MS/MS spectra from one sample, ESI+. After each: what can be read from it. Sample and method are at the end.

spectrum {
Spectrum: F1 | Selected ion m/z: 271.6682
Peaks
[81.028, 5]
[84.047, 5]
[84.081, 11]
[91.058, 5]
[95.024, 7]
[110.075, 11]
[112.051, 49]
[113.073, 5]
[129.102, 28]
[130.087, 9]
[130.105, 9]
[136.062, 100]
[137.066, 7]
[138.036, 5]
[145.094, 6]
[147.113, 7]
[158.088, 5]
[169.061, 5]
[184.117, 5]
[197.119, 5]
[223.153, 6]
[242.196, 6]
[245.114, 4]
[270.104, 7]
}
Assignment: Unknown. RT = 2.0 min

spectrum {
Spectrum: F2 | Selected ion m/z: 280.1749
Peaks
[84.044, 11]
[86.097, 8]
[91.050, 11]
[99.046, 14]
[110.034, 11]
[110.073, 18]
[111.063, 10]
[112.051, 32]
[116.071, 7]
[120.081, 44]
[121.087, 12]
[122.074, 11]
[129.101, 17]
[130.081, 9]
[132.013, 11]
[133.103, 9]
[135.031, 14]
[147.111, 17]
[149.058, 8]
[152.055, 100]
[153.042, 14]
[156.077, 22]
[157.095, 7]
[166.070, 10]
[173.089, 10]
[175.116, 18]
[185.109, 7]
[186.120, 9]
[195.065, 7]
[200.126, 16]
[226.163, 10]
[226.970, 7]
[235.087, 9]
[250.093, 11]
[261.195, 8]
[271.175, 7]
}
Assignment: Fragments with one fitting formula: 156.077 C6H10N3O2+, 110.034 C4H4N3O+. RT = 2.4 min

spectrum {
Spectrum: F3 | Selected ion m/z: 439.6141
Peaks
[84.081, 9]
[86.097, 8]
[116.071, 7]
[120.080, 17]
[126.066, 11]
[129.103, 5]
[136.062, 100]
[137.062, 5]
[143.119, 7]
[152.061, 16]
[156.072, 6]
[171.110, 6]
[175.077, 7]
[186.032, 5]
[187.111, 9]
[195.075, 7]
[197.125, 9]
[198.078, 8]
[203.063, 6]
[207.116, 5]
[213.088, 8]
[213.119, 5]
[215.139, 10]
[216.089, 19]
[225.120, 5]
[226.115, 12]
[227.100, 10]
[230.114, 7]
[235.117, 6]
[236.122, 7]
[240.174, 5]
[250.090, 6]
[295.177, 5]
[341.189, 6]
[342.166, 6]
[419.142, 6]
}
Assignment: Fragments with one fitting formula: 120.080 C8H10N+, 116.071 C5H10NO2+, 84.081 C5H10N+. RT = 2.5 min

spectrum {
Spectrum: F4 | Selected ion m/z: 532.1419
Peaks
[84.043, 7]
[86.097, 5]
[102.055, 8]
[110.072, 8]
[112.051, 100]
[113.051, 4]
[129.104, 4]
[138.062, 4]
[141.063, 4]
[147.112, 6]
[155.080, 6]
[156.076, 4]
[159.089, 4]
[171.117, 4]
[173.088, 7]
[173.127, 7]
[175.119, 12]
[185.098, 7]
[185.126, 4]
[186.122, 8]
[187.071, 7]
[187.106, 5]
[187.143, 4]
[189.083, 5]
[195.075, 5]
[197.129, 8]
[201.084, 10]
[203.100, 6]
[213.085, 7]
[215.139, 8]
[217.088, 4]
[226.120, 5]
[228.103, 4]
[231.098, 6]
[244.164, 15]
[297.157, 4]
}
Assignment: Fragments with one fitting formula: 147.112 C6H15N2O2+, 102.055 C4H8NO2+. RT = 2.6 min

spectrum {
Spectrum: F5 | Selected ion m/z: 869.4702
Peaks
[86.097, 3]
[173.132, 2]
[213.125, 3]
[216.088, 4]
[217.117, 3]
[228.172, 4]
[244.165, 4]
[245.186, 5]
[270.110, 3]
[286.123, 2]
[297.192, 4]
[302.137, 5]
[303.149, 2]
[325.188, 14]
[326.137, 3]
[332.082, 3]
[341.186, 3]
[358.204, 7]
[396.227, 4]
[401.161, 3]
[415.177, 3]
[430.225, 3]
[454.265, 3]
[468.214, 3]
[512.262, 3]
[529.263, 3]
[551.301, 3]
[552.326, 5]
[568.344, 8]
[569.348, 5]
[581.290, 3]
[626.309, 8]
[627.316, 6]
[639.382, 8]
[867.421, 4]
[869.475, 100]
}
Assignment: Fragments with one fitting formula: 173.132 C13H17+, 86.097 C5H12N+. RT = 2.7 min

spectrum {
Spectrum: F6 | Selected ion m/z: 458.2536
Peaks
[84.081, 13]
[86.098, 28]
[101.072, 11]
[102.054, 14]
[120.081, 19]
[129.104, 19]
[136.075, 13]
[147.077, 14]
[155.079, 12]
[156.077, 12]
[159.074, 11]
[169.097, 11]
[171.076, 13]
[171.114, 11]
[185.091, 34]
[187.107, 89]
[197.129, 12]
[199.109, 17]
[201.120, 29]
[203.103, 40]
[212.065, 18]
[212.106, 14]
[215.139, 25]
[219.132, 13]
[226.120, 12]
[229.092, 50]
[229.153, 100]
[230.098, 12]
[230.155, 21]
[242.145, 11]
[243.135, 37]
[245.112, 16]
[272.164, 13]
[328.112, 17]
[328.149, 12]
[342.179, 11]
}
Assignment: Fragments with one fitting formula: 171.076 C7H11N2O3+, 120.081 C8H10N+, 84.081 C5H10N+. RT = 2.8 min

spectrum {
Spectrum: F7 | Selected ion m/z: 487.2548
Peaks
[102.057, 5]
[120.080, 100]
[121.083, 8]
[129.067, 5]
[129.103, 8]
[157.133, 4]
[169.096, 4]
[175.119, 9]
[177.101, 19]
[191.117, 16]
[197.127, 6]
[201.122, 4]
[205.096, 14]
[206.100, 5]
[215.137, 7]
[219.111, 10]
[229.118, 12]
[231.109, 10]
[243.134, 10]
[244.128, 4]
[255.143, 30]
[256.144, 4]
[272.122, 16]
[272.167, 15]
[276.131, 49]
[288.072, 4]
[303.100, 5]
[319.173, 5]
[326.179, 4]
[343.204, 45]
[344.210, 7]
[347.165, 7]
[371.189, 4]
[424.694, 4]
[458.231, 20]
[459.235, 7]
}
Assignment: Fragments with one fitting formula: 129.103 C6H13N2O+, 120.080 C8H10N+. RT = 2.9 min

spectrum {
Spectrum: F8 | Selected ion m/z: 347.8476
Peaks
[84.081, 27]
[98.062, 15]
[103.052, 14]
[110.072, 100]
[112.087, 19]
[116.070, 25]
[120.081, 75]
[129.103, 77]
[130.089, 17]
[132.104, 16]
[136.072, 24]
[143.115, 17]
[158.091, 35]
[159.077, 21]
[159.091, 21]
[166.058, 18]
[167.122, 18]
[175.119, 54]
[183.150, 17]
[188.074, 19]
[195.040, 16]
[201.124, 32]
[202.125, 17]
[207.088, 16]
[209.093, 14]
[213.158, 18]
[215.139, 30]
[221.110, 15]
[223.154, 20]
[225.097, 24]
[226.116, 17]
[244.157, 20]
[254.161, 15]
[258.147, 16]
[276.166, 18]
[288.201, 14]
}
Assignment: Fragments with one fitting formula: 120.081 C8H10N+, 116.070 C5H10NO2+, 112.087 C5H10N3+, 84.081 C5H10N+. RT = 3.1 min

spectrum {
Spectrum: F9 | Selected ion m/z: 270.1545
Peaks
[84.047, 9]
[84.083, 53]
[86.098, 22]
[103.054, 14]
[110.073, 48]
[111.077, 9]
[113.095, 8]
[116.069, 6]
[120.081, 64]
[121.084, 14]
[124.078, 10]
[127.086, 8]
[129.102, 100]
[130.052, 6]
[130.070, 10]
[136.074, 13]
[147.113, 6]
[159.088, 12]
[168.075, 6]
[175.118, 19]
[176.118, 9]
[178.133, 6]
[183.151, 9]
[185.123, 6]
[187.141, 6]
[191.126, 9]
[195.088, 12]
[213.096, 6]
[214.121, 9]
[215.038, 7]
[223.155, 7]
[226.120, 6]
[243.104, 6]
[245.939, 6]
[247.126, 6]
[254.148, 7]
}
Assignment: Fragments with one fitting formula: 147.113 C6H15N2O2+, 129.102 C6H13N2O+, 127.086 C6H11N2O+. RT = 3.2 min

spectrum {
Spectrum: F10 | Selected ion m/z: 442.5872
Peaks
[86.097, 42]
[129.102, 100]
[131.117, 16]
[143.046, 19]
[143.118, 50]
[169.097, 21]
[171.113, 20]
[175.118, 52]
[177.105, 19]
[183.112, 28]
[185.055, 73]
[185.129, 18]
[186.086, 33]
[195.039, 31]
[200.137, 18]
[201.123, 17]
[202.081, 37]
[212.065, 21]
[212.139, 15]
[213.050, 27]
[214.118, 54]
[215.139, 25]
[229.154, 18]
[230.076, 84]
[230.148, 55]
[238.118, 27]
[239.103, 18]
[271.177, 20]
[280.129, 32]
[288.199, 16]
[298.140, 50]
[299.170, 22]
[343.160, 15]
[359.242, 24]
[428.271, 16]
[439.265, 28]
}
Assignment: Fragments with one fitting formula: 143.118 C7H15N2O+, 129.102 C6H13N2O+, 86.097 C5H12N+. RT = 3.3 min

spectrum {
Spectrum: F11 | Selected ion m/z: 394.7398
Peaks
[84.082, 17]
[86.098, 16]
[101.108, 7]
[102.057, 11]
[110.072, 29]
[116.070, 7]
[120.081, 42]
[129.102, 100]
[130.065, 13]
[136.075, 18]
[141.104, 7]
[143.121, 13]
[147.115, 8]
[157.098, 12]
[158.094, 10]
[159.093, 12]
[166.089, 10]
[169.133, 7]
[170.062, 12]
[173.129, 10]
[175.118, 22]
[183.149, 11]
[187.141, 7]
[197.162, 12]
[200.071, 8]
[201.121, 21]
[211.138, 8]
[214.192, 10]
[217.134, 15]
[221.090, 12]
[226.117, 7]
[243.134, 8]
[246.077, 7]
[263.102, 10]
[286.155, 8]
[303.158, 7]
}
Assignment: Fragments with one fitting formula: 136.075 C8H10NO+, 130.065 C9H8N+, 129.102 C6H13N2O+, 120.081 C8H10N+. RT = 3.4 min

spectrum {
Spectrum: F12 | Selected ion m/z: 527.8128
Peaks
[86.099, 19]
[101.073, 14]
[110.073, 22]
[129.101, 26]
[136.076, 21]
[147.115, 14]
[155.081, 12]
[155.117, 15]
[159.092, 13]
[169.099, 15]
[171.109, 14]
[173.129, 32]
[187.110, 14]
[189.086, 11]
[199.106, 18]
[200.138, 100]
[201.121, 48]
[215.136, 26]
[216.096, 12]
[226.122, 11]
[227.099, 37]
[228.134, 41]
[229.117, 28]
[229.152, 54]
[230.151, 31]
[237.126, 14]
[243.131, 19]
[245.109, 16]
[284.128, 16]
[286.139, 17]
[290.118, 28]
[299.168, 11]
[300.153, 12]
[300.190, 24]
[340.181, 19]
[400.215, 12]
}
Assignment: Fragments with one fitting formula: 159.092 C10H11N2+, 136.076 C8H10NO+. RT = 3.5 min

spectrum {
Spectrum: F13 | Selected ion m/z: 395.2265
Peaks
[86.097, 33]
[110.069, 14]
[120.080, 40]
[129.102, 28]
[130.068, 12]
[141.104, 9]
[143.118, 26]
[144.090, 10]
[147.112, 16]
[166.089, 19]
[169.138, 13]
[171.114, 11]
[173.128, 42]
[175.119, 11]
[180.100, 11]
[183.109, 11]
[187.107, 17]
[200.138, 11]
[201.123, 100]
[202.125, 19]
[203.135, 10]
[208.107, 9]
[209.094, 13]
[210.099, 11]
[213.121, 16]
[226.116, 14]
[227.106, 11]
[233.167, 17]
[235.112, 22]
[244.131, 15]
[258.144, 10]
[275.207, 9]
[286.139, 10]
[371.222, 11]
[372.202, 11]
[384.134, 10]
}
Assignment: Fragments with one fitting formula: 147.112 C6H15N2O2+, 143.118 C7H15N2O+, 120.080 C8H10N+, 86.097 C5H12N+. Tentative formulas, best first: C19H31N4O5+ 0.11. RT = 3.7 min

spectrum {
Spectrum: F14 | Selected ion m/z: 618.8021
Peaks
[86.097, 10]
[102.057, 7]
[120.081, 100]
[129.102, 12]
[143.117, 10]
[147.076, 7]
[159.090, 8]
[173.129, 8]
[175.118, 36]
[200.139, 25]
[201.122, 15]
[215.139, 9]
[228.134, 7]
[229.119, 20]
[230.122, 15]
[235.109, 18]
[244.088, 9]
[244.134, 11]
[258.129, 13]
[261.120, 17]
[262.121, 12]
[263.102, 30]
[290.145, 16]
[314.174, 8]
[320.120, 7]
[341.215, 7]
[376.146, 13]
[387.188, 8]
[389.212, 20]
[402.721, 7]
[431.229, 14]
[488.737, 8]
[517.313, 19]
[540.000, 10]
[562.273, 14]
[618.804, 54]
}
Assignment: Fragments with one fitting formula: 147.076 C5H11N2O3+, 120.081 C8H10N+, 86.097 C5H12N+. RT = 3.7 min

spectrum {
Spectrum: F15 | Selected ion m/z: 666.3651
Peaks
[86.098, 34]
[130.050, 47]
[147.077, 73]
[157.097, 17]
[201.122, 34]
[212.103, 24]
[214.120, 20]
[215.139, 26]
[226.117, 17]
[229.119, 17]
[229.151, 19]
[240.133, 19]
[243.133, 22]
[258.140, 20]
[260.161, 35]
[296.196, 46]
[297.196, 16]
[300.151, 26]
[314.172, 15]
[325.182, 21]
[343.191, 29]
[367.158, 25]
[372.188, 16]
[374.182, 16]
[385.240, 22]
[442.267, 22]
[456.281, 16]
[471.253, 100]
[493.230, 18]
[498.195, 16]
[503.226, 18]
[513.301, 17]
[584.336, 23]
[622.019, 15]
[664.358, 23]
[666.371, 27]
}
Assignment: Fragments with one fitting formula: 157.097 C7H13N2O2+, 130.050 C5H8NO3+. RT = 3.8 min

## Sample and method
Source: Mus musculus
Mass spectrometer: maXis 4G
Material: jejunum
Treatment: vehicle
Extract: methanol-water (7:3)
Project: Bile acids gavage experiment
Tags: bile acids, mice
